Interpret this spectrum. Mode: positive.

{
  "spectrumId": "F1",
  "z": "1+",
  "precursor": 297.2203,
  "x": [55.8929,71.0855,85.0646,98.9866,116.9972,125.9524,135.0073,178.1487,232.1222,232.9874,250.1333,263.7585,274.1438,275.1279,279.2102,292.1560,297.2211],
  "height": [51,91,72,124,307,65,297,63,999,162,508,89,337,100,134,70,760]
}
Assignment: The ion is C21H29O+. This scan alone may not settle the call. Much of the strong signal is not assigned to this ion. Retention time: 4.2 min.

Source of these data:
Source: Rattus
Instrument: Q Exactive
Preparation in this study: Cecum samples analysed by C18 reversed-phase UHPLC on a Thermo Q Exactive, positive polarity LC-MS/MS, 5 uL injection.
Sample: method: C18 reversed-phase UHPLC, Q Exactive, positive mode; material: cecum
Data set: SEED - Rat Cecum
